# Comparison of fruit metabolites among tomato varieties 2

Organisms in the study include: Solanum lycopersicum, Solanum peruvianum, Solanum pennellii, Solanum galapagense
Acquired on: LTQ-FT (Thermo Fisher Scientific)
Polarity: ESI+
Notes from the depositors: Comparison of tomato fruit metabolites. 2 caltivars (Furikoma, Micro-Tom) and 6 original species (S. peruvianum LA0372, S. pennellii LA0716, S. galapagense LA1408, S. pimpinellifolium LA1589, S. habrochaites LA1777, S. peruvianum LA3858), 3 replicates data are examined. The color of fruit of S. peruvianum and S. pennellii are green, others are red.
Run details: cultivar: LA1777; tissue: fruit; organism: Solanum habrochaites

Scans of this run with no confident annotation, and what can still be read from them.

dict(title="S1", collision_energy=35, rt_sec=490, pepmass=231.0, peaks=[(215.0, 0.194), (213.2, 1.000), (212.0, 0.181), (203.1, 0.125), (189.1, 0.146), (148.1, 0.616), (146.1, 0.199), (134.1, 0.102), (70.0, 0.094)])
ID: Tentative composition C6H8KO7+. Another ion of the same compound would help confirm this.

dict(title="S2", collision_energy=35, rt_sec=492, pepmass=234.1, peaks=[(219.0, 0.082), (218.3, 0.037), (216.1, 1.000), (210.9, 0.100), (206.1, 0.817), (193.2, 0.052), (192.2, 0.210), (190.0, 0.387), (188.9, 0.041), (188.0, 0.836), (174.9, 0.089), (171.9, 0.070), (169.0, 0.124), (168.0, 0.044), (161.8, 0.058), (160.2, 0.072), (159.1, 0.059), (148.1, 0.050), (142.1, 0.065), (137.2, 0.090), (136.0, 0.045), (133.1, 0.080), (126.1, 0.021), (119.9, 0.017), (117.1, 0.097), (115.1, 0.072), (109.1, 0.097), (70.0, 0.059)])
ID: Tentative composition C8H12NO7+. Another ion of the same compound would help confirm this.

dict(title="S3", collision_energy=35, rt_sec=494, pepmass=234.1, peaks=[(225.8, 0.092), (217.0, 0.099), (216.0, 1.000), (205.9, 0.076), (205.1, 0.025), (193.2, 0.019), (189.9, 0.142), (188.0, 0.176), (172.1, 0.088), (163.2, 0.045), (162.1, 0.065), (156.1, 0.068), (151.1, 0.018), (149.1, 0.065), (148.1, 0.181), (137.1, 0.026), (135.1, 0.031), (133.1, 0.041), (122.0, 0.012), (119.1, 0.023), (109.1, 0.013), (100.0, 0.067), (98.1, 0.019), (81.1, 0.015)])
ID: Tentative composition C8H12NO7+. Another ion of the same compound would help confirm this.

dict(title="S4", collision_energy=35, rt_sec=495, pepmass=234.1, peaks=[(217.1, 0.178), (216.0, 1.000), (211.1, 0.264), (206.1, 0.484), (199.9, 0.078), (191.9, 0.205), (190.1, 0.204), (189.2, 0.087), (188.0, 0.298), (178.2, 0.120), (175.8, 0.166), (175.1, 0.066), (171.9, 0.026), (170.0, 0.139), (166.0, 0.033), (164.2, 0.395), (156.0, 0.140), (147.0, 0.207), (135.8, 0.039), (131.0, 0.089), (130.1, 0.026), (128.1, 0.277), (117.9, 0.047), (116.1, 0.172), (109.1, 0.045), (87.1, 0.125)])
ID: Tentative composition C8H12NO7+. Another ion of the same compound would help confirm this.

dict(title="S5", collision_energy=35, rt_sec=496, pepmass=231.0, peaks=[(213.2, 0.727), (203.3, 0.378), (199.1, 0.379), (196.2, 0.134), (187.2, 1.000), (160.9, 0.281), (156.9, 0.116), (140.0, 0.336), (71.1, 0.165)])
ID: Tentative composition C6H8KO7+. Another ion of the same compound would help confirm this.

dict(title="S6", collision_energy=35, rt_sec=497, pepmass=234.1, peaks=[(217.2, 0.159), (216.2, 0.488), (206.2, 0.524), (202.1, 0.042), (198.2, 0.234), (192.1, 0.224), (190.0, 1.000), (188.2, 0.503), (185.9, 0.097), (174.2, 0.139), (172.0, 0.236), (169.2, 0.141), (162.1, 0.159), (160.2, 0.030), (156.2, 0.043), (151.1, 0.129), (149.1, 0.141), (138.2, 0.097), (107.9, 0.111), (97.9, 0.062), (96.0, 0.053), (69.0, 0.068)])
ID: Tentative composition C8H12NO7+. Another ion of the same compound would help confirm this.

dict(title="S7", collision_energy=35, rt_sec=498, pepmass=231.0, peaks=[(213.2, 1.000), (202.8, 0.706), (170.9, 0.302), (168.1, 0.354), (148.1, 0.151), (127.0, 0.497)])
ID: Tentative composition C6H8KO7+. Another ion of the same compound would help confirm this.

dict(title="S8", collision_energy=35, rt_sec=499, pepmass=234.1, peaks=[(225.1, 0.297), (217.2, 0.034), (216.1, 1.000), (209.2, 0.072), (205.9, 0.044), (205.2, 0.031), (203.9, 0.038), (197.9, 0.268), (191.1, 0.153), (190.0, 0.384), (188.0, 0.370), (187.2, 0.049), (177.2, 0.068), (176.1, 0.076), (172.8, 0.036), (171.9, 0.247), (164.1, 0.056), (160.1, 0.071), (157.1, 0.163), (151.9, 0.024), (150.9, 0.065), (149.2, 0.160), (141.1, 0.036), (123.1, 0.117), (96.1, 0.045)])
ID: Tentative composition C8H12NO7+. Another ion of the same compound would help confirm this.

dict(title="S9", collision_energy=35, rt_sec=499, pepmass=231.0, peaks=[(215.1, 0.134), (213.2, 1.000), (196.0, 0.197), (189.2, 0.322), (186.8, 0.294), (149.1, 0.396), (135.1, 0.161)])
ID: Tentative composition C6H8KO7+. Another ion of the same compound would help confirm this.

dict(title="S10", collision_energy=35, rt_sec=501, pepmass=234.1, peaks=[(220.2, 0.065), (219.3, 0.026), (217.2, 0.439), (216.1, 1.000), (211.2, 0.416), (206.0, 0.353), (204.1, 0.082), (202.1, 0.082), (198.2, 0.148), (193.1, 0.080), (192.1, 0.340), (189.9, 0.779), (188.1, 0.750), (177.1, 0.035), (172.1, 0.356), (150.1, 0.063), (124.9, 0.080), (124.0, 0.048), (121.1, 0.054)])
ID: Tentative composition C8H12NO7+. Another ion of the same compound would help confirm this.

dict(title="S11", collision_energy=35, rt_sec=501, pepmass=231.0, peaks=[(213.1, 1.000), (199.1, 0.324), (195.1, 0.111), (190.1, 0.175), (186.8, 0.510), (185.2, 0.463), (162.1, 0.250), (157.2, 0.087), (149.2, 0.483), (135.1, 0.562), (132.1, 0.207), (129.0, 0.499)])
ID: Tentative composition C6H8KO7+. Another ion of the same compound would help confirm this.

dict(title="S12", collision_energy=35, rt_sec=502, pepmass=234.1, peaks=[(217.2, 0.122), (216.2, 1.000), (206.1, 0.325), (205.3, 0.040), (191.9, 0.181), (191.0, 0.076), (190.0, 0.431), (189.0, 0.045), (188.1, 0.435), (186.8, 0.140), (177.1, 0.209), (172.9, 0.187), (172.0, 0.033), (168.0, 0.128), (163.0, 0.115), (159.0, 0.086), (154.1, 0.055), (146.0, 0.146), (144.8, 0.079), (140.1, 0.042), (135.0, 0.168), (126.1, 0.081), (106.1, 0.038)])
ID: Tentative composition C8H12NO7+. Another ion of the same compound would help confirm this.

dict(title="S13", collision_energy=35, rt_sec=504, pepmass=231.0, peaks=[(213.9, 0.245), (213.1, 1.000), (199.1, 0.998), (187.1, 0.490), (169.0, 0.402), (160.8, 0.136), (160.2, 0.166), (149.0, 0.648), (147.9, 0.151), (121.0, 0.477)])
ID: Tentative composition C6H8KO7+. Another ion of the same compound would help confirm this.

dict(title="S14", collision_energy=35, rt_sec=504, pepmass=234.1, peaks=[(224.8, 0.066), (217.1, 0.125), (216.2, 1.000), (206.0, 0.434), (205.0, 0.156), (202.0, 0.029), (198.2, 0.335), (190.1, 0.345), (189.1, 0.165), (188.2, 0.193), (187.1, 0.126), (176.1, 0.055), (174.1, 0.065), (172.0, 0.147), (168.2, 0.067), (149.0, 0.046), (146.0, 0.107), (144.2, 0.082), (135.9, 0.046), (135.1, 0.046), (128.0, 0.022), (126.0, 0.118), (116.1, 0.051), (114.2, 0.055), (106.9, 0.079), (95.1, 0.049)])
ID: Tentative composition C8H12NO7+. Another ion of the same compound would help confirm this.

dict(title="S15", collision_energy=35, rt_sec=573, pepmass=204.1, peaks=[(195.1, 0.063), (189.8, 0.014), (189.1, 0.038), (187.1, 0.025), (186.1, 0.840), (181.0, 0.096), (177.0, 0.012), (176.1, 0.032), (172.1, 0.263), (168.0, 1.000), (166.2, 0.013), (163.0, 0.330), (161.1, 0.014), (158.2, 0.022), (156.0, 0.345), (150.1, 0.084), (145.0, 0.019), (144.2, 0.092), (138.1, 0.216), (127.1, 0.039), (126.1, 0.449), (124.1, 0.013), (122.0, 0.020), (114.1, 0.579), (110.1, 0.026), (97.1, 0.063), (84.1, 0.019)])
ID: Tentative composition C8H14NO5+. This spectrum alone may not be enough to confirm it.

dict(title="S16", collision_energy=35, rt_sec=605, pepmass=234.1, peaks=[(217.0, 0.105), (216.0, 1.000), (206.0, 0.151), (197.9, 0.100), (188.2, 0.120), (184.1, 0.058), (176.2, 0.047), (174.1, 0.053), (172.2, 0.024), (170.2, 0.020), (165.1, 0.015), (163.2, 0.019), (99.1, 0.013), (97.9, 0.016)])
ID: Tentative composition C8H12NO7+. Another ion of the same compound would help confirm this.
